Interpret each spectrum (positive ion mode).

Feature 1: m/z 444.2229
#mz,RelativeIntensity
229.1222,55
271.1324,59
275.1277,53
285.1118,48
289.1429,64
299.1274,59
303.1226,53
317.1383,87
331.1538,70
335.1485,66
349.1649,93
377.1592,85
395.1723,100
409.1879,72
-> Ion formula C21H34NO9+; adduct and structure open. RT = 8.0 min.
Annotated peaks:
m/z 377.1592 C20H25O7+ (loss of CH9NO2)
m/z 349.1649 C19H25O6+ (loss of C2H9NO3)
m/z 335.1485 C18H23O6+
m/z 331.1538 C19H23O5+
m/z 317.1383 C18H21O5+
m/z 299.1274 C18H19O4+
m/z 229.1222 C15H17O2+

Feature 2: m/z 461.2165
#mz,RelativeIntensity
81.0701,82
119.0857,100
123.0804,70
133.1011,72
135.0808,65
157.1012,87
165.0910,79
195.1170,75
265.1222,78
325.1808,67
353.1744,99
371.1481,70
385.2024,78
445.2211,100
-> Best ion formula, uncertain: C25H33O8+. RT = 9.1 min.
Annotated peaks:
m/z 385.2024 C23H29O5+ (loss of C2H4O3)
m/z 371.1481 C21H23O6+ (loss of C4H10O2)
m/z 353.1744 C22H25O4+
m/z 325.1808 C21H25O3+
m/z 265.1222 C18H17O2+
m/z 195.1170 C15H15+
m/z 165.0910 C10H13O2+
m/z 157.1012 C12H13+
m/z 135.0808 C9H11O+
m/z 133.1011 C10H13+
m/z 123.0804 C8H11O+
m/z 119.0857 C9H11+
m/z 81.0701 C6H9+

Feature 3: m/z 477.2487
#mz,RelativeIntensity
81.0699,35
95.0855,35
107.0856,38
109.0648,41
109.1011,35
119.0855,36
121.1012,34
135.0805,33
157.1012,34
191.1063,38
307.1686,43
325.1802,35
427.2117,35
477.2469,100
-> C26H37O8+; most likely C26H36O8 as [M+H]+. No structure assigned. A better scan would help confirm this. RT = 9.8 min.
Annotated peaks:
m/z 477.2469 precursor
m/z 427.2117 C25H31O6+ (loss of CH6O2)
m/z 325.1802 C21H25O3+
m/z 191.1063 C12H15O2+
m/z 157.1012 C12H13+
m/z 135.0805 C9H11O+
m/z 121.1012 C9H13+
m/z 119.0855 C9H11+
m/z 109.1011 C8H13+
m/z 109.0648 C7H9O+
m/z 107.0856 C8H11+
m/z 95.0855 C7H11+
m/z 81.0699 C6H9+

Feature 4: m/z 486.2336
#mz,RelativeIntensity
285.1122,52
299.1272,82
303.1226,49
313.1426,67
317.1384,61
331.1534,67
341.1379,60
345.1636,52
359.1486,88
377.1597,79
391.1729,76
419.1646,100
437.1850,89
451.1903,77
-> Ion formula C23H36NO10+; adduct and structure open. RT = 8.3 min

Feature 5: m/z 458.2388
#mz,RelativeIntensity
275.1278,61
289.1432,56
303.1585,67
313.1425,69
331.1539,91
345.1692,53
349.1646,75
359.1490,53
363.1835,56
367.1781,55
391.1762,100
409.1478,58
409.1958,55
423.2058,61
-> Reads as calcium adduct ion (CaC17H39N4O6Na+). RT = 8.5 min

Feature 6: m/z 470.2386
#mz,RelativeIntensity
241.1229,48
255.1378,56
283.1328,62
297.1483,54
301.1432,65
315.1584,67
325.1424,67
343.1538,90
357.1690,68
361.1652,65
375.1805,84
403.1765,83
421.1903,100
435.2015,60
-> C23H36NO9+; most likely C23H32O9 as [M+NH4]+. No structure assigned. RT = 8.4 min.
Annotated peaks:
m/z 435.2015 C23H31O8+ (loss of H2O + NH3)
m/z 403.1765 C22H27O7+ (loss of CH9NO2)
m/z 375.1805 C21H27O6+ (loss of C2H9NO3)
m/z 361.1652 C20H25O6+
m/z 357.1690 C21H25O5+
m/z 343.1538 C20H23O5+
m/z 325.1424 C20H21O4+
m/z 255.1378 C17H19O2+
m/z 241.1229 C16H17O2+

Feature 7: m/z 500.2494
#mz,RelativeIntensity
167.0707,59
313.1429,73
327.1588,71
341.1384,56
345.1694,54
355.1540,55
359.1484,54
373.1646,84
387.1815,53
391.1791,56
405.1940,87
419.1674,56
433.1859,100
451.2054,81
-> Best ion formula, uncertain: C24H38NO10+. RT = 8.3 min

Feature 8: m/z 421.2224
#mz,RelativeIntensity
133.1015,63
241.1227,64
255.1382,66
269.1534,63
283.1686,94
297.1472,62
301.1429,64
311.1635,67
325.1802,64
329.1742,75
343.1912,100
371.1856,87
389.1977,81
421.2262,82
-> Best ion formula, uncertain: C23H33O7+. RT = 9.2 min.
Annotated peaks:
m/z 421.2262 precursor
m/z 371.1856 C22H27O5+ (loss of CH6O2)
m/z 343.1912 C21H27O4+ (loss of C2H6O3)
m/z 329.1742 C20H25O4+ (loss of C3H8O3)
m/z 325.1802 C21H25O3+ (loss of C2H8O4)
m/z 311.1635 C20H23O3+
m/z 301.1429 C18H21O4+
m/z 283.1686 C19H23O2+
m/z 269.1534 C18H21O2+
m/z 255.1382 C17H19O2+
m/z 241.1227 C16H17O2+
m/z 133.1015 C10H13+

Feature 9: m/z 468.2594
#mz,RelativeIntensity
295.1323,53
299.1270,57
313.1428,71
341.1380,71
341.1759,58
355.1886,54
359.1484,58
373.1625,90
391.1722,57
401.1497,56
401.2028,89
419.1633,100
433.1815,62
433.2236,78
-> Ion formula C24H38NO8+; adduct and structure open. RT = 8.5 min

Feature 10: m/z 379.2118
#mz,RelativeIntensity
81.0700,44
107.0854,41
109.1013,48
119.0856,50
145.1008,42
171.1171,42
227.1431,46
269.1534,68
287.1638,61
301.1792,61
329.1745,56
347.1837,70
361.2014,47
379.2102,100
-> C21H31O6+; most likely C21H30O6 as [M+H]+. No structure assigned. RT = 10.0 min.
Annotated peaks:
m/z 379.2102 precursor
m/z 361.2014 C21H29O5+ (loss of H2O)
m/z 329.1745 C20H25O4+ (loss of CH6O2)
m/z 301.1792 C19H25O3+ (loss of C2H6O3)
m/z 287.1638 C18H23O3+ (loss of C3H8O3)
m/z 269.1534 C18H21O2+
m/z 227.1431 C16H19O+
m/z 171.1171 C13H15+
m/z 145.1008 C11H13+
m/z 119.0856 C9H11+
m/z 109.1013 C8H13+
m/z 107.0854 C8H11+
m/z 81.0700 C6H9+

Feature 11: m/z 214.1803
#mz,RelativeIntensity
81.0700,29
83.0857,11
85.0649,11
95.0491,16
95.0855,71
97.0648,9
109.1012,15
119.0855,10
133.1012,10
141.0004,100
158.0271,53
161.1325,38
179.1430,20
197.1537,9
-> Ion formula C12H24NO2+; adduct and structure open. RT = 8.6 min.
Annotated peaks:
m/z 197.1537 C12H21O2+ (loss of NH3)
m/z 179.1430 C12H19O+ (loss of H2O + NH3)
m/z 161.1325 C12H17+ (loss of 2 H2O + NH3)
m/z 133.1012 C10H13+ (loss of C2H11NO2)
m/z 119.0855 C9H11+ (loss of C3H13NO2)
m/z 109.1012 C8H13+
m/z 97.0648 C6H9O+
m/z 95.0855 C7H11+
m/z 95.0491 C6H7O+
m/z 85.0649 C5H9O+
m/z 83.0857 C6H11+
m/z 81.0700 C6H9+

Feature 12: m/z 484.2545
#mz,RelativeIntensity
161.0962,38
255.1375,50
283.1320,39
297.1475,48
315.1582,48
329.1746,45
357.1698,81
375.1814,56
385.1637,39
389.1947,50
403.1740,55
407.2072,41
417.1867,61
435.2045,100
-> Ion formula C24H38NO9+; adduct and structure open. RT = 9.4 min.
Annotated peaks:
m/z 407.2072 C22H31O7+ (loss of C2H7NO2)
m/z 403.1740 C22H27O7+ (loss of C2H11NO2)
m/z 389.1947 C22H29O6+ (loss of C2H9NO3)
m/z 385.1637 C22H25O6+ (loss of C2H13NO3)
m/z 375.1814 C21H27O6+
m/z 357.1698 C21H25O5+
m/z 255.1375 C17H19O2+
m/z 161.0962 C11H13O+

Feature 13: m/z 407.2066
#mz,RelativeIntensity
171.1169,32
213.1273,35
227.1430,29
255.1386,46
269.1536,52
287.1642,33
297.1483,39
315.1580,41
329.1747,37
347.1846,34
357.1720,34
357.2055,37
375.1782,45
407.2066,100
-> C22H31O7+; most likely C22H30O7 as [M+H]+. No structure assigned. RT = 9.8 min.
Annotated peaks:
m/z 407.2066 precursor
m/z 347.1846 C20H27O5+ (loss of C2H4O2)
m/z 329.1747 C20H25O4+ (loss of C2H6O3)
m/z 315.1580 C19H23O4+ (loss of C3H8O3)
m/z 297.1483 C19H21O3+
m/z 287.1642 C18H23O3+
m/z 269.1536 C18H21O2+
m/z 255.1386 C17H19O2+
m/z 227.1430 C16H19O+
m/z 213.1273 C15H17O+
m/z 171.1169 C13H15+

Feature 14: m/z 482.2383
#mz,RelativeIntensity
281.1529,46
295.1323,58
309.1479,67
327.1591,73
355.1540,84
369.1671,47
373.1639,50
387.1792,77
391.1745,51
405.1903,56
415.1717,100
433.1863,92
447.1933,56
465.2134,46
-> Best ion formula, uncertain: C24H36NO9+. This ion alone may not settle the call. RT = 8.6 min.
Annotated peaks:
m/z 465.2134 C24H33O9+ (loss of NH3)
m/z 433.1863 C23H29O8+ (loss of CH7NO)
m/z 405.1903 C22H29O7+ (loss of C2H7NO2)
m/z 391.1745 C21H27O7+ (loss of C3H9NO2)
m/z 387.1792 C22H27O6+ (loss of C2H9NO3)
m/z 373.1639 C21H25O6+
m/z 355.1540 C21H23O5+

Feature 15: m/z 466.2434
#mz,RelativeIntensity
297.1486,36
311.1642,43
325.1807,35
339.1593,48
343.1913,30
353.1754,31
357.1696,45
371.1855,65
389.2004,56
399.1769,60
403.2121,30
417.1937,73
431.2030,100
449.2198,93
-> C24H36NO8+; most likely C24H32O8 as [M+NH4]+. No structure assigned. RT = 9.0 min.
Annotated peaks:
m/z 403.2121 C23H31O6+ (loss of CH5NO2)
m/z 371.1855 C22H27O5+ (loss of C2H9NO3)
m/z 357.1696 C21H25O5+
m/z 353.1754 C22H25O4+
m/z 343.1913 C21H27O4+
m/z 339.1593 C21H23O4+
m/z 325.1807 C21H25O3+

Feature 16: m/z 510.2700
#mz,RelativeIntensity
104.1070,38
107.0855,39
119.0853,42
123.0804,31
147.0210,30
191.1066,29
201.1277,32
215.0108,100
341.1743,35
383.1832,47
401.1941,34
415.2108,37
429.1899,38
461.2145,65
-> Best ion formula, uncertain: C26H40NO9+. The call may need more than this one scan. RT = 9.8 min.
Annotated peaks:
m/z 429.1899 C24H29O7+ (loss of C2H11NO2)
m/z 415.2108 C24H31O6+ (loss of C2H9NO3)
m/z 201.1277 C14H17O+
m/z 191.1066 C12H15O2+
m/z 123.0804 C8H11O+
m/z 119.0853 C9H11+
m/z 107.0855 C8H11+

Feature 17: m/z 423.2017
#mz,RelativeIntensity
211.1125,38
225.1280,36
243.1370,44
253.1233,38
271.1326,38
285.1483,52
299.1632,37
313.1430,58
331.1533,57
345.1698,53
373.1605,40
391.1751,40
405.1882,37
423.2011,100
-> C22H31O8+; most likely C22H30O8 as [M+H]+. No structure assigned. RT = 9.0 min.
Annotated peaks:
m/z 423.2011 precursor
m/z 391.1751 C21H27O7+ (loss of CH4O)
m/z 345.1698 C20H25O5+ (loss of C2H6O3)
m/z 331.1533 C19H23O5+ (loss of C3H8O3)
m/z 313.1430 C19H21O4+
m/z 299.1632 C19H23O3+
m/z 285.1483 C18H21O3+
m/z 271.1326 C17H19O3+
m/z 243.1370 C16H19O2+
m/z 225.1280 C16H17O+
m/z 211.1125 C15H15O+

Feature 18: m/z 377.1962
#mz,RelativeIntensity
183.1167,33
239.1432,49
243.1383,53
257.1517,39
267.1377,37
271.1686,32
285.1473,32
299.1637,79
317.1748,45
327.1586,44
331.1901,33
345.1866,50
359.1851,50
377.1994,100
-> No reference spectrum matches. Formula: undetermined. Precursor loses H2O to 359.1851, CH2O2 to 331.1901, C2H4O2 to 317.1748. RT = 9.1 min

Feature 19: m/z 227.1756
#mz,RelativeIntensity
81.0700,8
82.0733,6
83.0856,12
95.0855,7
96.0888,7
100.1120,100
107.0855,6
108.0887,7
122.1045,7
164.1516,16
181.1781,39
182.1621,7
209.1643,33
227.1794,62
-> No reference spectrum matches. Formula: undetermined. Precursor loses H2O to 209.1643. Fragments with one fitting formula: 107.0855 C8H11+, 100.1120 C6H14N+, 95.0855 C7H11+, 83.0856 C6H11+, 81.0700 C6H9+. RT = 9.1 min

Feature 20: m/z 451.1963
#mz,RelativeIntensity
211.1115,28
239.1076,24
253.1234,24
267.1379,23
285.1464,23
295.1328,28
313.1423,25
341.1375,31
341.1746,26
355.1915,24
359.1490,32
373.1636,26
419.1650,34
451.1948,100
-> Best ion formula, uncertain: C23H31O9+. RT = 8.2 min.
Annotated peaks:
m/z 451.1948 precursor
m/z 373.1636 C21H25O6+ (loss of C2H6O3)
m/z 359.1490 C20H23O6+ (loss of C3H8O3)
m/z 355.1915 C22H27O4+ (loss of CH4O5)
m/z 341.1746 C21H25O4+
m/z 341.1375 C20H21O5+
m/z 313.1423 C19H21O4+
m/z 267.1379 C18H19O2+
m/z 253.1234 C17H17O2+
m/z 239.1076 C16H15O2+
m/z 211.1115 C15H15O+

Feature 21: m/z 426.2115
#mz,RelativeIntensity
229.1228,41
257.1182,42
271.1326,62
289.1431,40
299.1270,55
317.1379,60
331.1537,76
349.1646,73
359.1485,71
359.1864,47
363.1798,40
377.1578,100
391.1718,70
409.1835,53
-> C21H32NO8+; most likely C21H28O8 as [M+NH4]+. No structure assigned. RT = 8.7 min.
Annotated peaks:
m/z 363.1798 C20H27O6+ (loss of CH5NO2)
m/z 359.1485 C20H23O6+ (loss of CH9NO2)
m/z 349.1646 C19H25O6+ (loss of C2H7NO2)
m/z 331.1537 C19H23O5+ (loss of C2H9NO3)
m/z 317.1379 C18H21O5+
m/z 299.1270 C18H19O4+
m/z 289.1431 C17H21O4+
m/z 229.1228 C15H17O2+

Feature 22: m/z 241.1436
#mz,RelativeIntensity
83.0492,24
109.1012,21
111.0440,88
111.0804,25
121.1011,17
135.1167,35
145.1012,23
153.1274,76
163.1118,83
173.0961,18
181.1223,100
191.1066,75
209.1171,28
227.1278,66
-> C13H21O4+; most likely C13H20O4 as [M+H]+. No structure assigned. RT = 9.1 min.
Annotated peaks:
m/z 227.1278 C12H19O4+ (loss of CH2)
m/z 209.1171 C12H17O3+ (loss of CH4O)
m/z 191.1066 C12H15O2+ (loss of CH6O2)
m/z 181.1223 C11H17O2+ (loss of C2H4O2)
m/z 173.0961 C12H13O+ (loss of CH8O3)
m/z 163.1118 C11H15O+ (loss of C2H6O3)
m/z 153.1274 C10H17O+ (loss of C3H4O3)
m/z 145.1012 C11H13+ (loss of C2H8O4)
m/z 135.1167 C10H15+
m/z 121.1011 C9H13+
m/z 111.0804 C7H11O+
m/z 111.0440 C6H7O2+
m/z 109.1012 C8H13+
m/z 83.0492 C5H7O+
Structure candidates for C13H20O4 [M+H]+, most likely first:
9% methyl 7-(3-hydroxy-5-oxocyclopenten-1-yl)heptanoate, COC(=O)CCCCCCC1=CC(O)CC1=O
9% methyl 7-(2,5-dioxocyclopentyl)heptanoate, COC(=O)CCCCCCC1C(=O)CCC1=O
4% methyl 7-(2-methyl-5-oxo-2H-furan-4-yl)heptanoate, COC(=O)CCCCCCC1=CC(C)OC1=O
4% methyl 7-(4-hydroxy-5-oxocyclopenten-1-yl)heptanoate, COC(=O)CCCCCCC1=CCC(O)C1=O
74% something else

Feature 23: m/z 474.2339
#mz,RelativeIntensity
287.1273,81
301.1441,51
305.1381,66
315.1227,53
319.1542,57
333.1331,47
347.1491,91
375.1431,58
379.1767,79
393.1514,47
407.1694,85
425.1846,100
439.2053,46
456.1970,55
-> Ion formula C22H36NO10+; adduct and structure open. RT = 8.3 min.
Annotated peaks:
m/z 407.1694 C21H27O8+ (loss of CH9NO2)
m/z 379.1767 C20H27O7+ (loss of C2H9NO3)
m/z 375.1431 C20H23O7+ (loss of C2H13NO3)
m/z 347.1491 C19H23O6+

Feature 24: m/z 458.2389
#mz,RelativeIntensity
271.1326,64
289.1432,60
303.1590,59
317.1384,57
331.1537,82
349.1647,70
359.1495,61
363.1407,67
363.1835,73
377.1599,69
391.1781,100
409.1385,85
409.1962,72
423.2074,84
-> Reads as calcium adduct ion (CaC17H39N4O6Na+). RT = 8.1 min

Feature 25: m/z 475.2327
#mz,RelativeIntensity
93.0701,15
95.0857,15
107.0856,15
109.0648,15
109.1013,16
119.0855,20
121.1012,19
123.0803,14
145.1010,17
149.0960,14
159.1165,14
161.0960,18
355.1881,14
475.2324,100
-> Best ion formula, uncertain: C26H35O8+. RT = 9.8 min.
Annotated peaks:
m/z 475.2324 precursor
m/z 161.0960 C11H13O+
m/z 159.1165 C12H15+
m/z 149.0960 C10H13O+
m/z 145.1010 C11H13+
m/z 123.0803 C8H11O+
m/z 121.1012 C9H13+
m/z 119.0855 C9H11+
m/z 109.1013 C8H13+
m/z 109.0648 C7H9O+
m/z 107.0856 C8H11+
m/z 95.0857 C7H11+
m/z 93.0701 C7H9+

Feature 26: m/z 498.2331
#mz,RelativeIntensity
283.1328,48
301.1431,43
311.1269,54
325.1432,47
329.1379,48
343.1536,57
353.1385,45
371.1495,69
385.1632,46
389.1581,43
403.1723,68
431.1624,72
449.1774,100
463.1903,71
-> Best ion formula, uncertain: C24H36NO10+. RT = 8.1 min.
Annotated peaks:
m/z 389.1581 C21H25O7+
m/z 385.1632 C22H25O6+
m/z 371.1495 C21H23O6+
m/z 353.1385 C21H21O5+
m/z 301.1431 C18H21O4+

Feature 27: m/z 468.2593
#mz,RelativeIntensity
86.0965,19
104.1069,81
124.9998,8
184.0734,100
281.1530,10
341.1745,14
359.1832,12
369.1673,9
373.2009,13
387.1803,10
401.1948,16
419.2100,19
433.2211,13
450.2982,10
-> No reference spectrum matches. Formula: undetermined. Precursor loses H2O + NH3 to 433.2211. Fragments with one fitting formula: 104.1069 C5H14NO+, 86.0965 C5H12N+. RT = 9.7 min

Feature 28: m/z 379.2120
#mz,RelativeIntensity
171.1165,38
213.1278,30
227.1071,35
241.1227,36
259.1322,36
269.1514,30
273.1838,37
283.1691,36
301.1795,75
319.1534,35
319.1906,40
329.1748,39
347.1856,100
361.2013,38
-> C21H31O6+; most likely C21H30O6 as [M+H]+. No structure assigned. RT = 9.3 min.
Annotated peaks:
m/z 361.2013 C21H29O5+ (loss of H2O)
m/z 347.1856 C20H27O5+ (loss of CH4O)
m/z 329.1748 C20H25O4+ (loss of CH6O2)
m/z 319.1906 C19H27O4+ (loss of C2H4O2)
m/z 319.1534 C18H23O5+ (loss of C3H8O)
m/z 301.1795 C19H25O3+ (loss of C2H6O3)
m/z 283.1691 C19H23O2+ (loss of C2H8O4)
m/z 273.1838 C18H25O2+
m/z 259.1322 C16H19O3+
m/z 213.1278 C15H17O+
m/z 171.1165 C13H15+

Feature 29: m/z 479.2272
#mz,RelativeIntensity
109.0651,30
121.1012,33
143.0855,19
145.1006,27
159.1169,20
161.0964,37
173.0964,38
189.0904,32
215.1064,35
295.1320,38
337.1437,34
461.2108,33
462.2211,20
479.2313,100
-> Best ion formula, uncertain: C25H35O9+. RT = 9.1 min.
Annotated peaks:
m/z 479.2313 precursor
m/z 215.1064 C14H15O2+
m/z 189.0904 C12H13O2+
m/z 173.0964 C12H13O+
m/z 161.0964 C11H13O+
m/z 159.1169 C12H15+
m/z 145.1006 C11H13+
m/z 143.0855 C11H11+
m/z 121.1012 C9H13+
m/z 109.0651 C7H9O+

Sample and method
Source given for the study: environmental samples
MS platform: Q Exactive
Preparation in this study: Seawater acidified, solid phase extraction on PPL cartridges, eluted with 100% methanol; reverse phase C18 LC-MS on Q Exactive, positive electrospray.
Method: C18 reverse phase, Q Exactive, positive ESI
Extract: solid phase extraction (PPL), methanol
Material: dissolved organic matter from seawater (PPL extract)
Title: Lab ETNP 2017 and 2018
Tags: DOM, marine metabolomes
Accession: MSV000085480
